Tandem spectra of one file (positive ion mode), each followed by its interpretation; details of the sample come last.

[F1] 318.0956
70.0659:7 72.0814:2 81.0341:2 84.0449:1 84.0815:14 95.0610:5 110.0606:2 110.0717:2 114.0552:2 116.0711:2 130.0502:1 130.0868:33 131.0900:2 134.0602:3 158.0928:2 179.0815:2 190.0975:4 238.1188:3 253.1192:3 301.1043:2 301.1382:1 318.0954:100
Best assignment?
Likely formula C11H21NO7 ([M+K]+, ion C11H21KNO7+). Likely class: Carboxylic acids and derivatives. This ion alone may not settle the call. tR 0.8 min.
Fragment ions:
- m/z 70.0659 C4H8N+
- m/z 72.0814 C4H10N+
- m/z 81.0341 C5H5O+
- m/z 84.0815 C5H10N+
- m/z 110.0606 C6H8NO+
- m/z 114.0552 C5H8NO2+
- m/z 116.0711 C5H10NO2+
- m/z 130.0868 C6H12NO2+
- m/z 134.0602 C8H8NO+
- m/z 318.0954 C11H21KNO7+ precursor

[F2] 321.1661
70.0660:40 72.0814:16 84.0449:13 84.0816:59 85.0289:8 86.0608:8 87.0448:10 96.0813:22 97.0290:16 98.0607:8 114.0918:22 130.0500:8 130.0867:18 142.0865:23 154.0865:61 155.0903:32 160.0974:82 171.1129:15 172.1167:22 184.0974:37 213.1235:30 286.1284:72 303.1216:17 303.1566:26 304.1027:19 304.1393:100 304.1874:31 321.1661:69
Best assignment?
Likely formula C13H24N2O7 ([M+H]+, ion C13H25N2O7+). tR 0.9 min.
Fragment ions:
- m/z 70.0660 C4H8N+
- m/z 72.0814 C4H10N+
- m/z 84.0449 C4H6NO+
- m/z 84.0816 C5H10N+
- m/z 85.0289 C4H5O2+
- m/z 86.0608 C4H8NO+
- m/z 87.0448 C4H7O2+
- m/z 96.0813 C6H10N+
- m/z 97.0290 C5H5O2+
- m/z 98.0607 C5H8NO+
- m/z 114.0918 C6H12NO+
- m/z 130.0500 C5H8NO3+
- m/z 130.0867 C6H12NO2+
- m/z 142.0865 C7H12NO2+
- m/z 154.0865 C8H12NO2+
- m/z 160.0974 C7H14NO3+
- m/z 171.1129 C8H15N2O2+
- m/z 184.0974 C9H14NO3+
- m/z 213.1235 C10H17N2O3+
- m/z 303.1566 C13H23N2O6+
- m/z 321.1661 C13H25N2O7+ precursor

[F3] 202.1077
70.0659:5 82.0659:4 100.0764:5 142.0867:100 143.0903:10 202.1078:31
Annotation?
Ion formula C9H16NO4+; adduct and structure open. A better scan would help confirm this. tR 0.9 min.
Fragment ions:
- m/z 70.0659 C4H8N+
- m/z 100.0764 C5H10NO+
- m/z 142.0867 C7H12NO2+
- m/z 202.1078 C9H16NO4+ precursor

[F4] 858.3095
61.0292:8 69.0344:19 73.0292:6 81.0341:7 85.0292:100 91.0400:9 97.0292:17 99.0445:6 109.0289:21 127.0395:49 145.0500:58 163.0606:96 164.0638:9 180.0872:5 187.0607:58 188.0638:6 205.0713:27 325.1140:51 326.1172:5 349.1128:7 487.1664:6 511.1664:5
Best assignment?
Fragments with one fitting formula: 145.0500 C6H9O4+, 127.0395 C6H7O3+, 109.0289 C6H5O2+, 99.0445 C5H7O2+, 97.0292 C5H5O2+, 85.0292 C4H5O2+, 81.0341 C5H5O+, 73.0292 C3H5O2+, 61.0292 C2H5O2+. No formula scored well. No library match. tR 0.9 min.

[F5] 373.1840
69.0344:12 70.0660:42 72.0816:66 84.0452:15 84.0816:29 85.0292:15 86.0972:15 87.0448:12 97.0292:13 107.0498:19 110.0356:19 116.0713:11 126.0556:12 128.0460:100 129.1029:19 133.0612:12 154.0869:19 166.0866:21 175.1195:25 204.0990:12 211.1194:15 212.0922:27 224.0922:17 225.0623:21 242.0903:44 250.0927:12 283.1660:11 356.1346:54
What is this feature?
Fragments with one fitting formula: 154.0869 C8H12NO2+, 129.1029 C6H13N2O+, 126.0556 C6H8NO2+, 116.0713 C5H10NO2+, 110.0356 C4H4N3O+, 107.0498 C7H7O+, 97.0292 C5H5O2+, 87.0448 C4H7O2+, 86.0972 C5H12N+, 85.0292 C4H5O2+, 84.0816 C5H10N+, 84.0452 C4H6NO+, 72.0816 C4H10N+, 70.0660 C4H8N+. Possible markers: 86.0972 (leucine or isoleucine immonium), 84.0816 (lysine or pipecolate immonium), 70.0660 (proline immonium). No formula scored well. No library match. tR 1.0 min.

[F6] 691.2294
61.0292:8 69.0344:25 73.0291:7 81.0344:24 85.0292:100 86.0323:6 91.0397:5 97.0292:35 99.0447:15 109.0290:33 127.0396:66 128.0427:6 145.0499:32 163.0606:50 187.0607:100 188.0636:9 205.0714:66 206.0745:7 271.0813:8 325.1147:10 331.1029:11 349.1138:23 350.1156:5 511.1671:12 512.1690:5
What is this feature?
Ion formula probably C26H43O21+. tR 1.0 min.
Fragment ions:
- m/z 61.0292 C2H5O2+
- m/z 69.0344 C4H5O+
- m/z 73.0291 C3H5O2+
- m/z 81.0344 C5H5O+
- m/z 85.0292 C4H5O2+
- m/z 91.0397 C3H7O3+
- m/z 97.0292 C5H5O2+
- m/z 99.0447 C5H7O2+
- m/z 109.0290 C6H5O2+
- m/z 127.0396 C6H7O3+
- m/z 145.0499 C6H9O4+
- m/z 163.0606 C6H11O5+
- m/z 187.0607 C8H11O5+
- m/z 205.0714 C8H13O6+
- m/z 325.1147 C12H21O10+
- m/z 349.1138 C14H21O10+
- m/z 511.1671 C20H31O15+

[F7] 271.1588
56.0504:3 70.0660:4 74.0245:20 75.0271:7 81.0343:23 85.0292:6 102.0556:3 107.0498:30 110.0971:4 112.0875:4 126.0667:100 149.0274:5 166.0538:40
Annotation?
Fragments with one fitting formula: 126.0667 C5H8N3O+, 107.0498 C7H7O+, 81.0343 C5H5O+. No formula scored well. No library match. tR 1.2 min.

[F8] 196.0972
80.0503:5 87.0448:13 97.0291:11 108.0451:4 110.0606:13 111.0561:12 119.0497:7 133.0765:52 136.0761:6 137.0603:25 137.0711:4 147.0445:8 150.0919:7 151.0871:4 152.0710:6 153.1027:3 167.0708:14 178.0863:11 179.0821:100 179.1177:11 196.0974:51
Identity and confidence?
Likely formula C10H13NO3 ([M+H]+, ion C10H14NO3+). Much of the strong signal is not assigned to this ion. tR 1.2 min.

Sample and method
Species: Cyrtopodium glutiniferum
Instrument: Q Exactive Plus
Preparation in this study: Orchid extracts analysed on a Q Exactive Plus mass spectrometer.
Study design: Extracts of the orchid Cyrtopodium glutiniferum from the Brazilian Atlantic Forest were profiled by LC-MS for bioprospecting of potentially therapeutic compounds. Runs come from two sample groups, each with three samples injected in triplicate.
Dataset: Cyrtopodium glutiniferum Atlantic Forest
